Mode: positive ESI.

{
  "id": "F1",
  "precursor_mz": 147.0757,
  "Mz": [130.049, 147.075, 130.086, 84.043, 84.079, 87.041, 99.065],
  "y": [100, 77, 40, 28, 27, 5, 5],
  "annotation": ["C5H8NO3+ (loss of NH3)", "C5H11N2O3+ precursor", "", "", "", "", ""]
}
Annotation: Likely Glutamine, NC(=O)CCC(N)C(=O)O (C5H10N2O3, [M+H]+). Likely class: Carboxylic acids and derivatives. This scan alone may not settle the call. Confidence 0.79. Observed at 17 s.
Chance of each structure for C5H10N2O3 [M+H]+: Glutamine, NC(=O)CCC(N)C(=O)O (79%); none of these (21%)

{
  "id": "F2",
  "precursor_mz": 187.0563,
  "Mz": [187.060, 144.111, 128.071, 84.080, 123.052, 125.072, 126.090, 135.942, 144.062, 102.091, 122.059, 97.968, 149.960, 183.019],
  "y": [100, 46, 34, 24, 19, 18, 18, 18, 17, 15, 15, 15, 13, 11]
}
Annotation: Fragments with one fitting formula: 125.072 C6H9N2O+. Formula: undetermined. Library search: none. Observed at 18 s.

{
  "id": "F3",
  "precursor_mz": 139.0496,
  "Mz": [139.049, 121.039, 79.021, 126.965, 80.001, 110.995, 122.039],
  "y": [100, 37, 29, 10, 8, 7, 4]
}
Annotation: Likely formula C6H6N2O2 ([M+H]+, ion C6H7N2O2+). Observed at 22 s.

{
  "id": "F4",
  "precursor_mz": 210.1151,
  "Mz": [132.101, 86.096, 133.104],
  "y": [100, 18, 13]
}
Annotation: Formula candidates: C8H20NO3S+ 0.51. Under C8H20NO3S+: main product ions: 132.101 C6H14NO2+, 86.096 C5H12N+. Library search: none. Observed at 29 s.

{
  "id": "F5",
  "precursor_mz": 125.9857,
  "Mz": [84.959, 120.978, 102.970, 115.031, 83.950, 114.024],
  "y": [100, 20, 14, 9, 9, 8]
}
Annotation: Likely calcium adduct ion: CaC3H4NO2+. Confidence 0.89. Observed at 36 s.

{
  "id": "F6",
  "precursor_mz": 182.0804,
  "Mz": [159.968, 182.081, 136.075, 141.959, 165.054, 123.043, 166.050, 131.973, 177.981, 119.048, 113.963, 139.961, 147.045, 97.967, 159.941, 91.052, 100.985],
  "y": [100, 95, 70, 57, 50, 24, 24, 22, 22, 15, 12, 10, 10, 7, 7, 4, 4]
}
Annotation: The ion is C9H12NO3+. Observed at 39 s.

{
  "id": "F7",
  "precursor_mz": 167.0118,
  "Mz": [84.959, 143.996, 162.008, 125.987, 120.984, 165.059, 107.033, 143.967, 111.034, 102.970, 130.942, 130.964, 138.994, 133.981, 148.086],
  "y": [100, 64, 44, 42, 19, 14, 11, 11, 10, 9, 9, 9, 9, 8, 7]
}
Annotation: Reads as inorganic or metal-containing ion. Confidence 0.80. Observed at 41 s.

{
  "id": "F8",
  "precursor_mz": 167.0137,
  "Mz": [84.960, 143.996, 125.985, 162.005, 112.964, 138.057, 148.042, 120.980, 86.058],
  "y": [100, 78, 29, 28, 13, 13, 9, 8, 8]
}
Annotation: Reads as inorganic or metal-containing ion. Confidence 0.80. Observed at 43 s.

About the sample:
Organism or sample type: Mus musculus
Instrument: Bruker impact HD (Q-TOF)
Preparation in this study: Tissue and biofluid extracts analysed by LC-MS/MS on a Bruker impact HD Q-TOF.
Time: embryonic day 17.5
Dataset: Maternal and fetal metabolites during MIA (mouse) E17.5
